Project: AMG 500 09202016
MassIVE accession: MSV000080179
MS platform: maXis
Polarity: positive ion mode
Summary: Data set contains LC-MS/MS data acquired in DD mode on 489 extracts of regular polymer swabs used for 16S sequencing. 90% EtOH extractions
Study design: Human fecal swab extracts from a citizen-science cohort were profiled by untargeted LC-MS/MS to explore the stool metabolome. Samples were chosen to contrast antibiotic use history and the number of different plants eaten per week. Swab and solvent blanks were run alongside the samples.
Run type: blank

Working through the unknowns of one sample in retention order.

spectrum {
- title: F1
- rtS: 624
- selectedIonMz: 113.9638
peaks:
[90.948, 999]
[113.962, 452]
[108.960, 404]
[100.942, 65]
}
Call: Reads as iron adduct ion (FeC2H4NO+). (p = 0.97)

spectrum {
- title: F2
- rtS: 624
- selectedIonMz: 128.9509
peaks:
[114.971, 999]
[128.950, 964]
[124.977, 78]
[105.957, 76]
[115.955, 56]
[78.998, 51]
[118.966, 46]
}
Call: Best ion formula, uncertain: C2H3Cl2O2+. This scan alone may not settle the call. Much of the strong signal is not assigned to this ion.

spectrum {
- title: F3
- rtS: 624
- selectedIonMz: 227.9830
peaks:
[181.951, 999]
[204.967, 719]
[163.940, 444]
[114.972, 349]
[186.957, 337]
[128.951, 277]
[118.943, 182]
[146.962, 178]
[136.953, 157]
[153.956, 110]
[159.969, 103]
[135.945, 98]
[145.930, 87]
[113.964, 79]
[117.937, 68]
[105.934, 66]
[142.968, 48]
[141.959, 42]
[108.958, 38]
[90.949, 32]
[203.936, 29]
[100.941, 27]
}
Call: Reads as inorganic or metal-containing ion. (p = 0.80)

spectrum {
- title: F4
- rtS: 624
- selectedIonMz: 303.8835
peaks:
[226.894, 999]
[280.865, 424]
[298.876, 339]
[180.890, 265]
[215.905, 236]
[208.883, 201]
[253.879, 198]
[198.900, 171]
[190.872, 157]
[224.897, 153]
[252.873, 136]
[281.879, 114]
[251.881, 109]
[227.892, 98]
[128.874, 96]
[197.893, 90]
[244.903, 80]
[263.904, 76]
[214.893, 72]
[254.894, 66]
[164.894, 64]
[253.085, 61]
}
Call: Reads as inorganic or metal-containing ion. (p = 0.80)

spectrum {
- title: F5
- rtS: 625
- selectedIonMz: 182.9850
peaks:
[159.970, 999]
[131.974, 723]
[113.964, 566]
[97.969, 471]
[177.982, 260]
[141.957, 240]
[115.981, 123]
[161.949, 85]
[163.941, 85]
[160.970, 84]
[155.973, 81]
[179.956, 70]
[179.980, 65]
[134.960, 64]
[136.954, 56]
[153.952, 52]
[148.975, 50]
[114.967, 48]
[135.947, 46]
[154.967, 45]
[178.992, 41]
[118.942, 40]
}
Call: Reads as inorganic or metal-containing ion. (p = 0.80)

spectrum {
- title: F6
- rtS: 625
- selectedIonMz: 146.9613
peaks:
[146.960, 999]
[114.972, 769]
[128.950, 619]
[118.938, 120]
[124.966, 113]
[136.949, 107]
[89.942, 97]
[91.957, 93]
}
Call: Reads as inorganic or metal-containing ion. (p = 0.80)

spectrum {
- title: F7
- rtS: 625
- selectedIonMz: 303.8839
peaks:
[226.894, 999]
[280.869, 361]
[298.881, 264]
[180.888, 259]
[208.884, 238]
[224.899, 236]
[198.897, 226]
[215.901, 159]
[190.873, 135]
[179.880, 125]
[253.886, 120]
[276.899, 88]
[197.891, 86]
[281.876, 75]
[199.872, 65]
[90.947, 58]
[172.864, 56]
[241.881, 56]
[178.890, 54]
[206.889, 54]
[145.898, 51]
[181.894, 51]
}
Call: Reads as inorganic or metal-containing ion. (p = 0.80)

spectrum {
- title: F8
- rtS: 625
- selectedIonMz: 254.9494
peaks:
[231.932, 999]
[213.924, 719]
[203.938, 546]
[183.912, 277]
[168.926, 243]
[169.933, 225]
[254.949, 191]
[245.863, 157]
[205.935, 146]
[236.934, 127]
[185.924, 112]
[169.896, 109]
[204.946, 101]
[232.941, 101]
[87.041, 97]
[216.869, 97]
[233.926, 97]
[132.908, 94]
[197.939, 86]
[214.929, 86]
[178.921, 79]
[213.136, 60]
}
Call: Reads as inorganic or metal-containing ion. (p = 0.80)
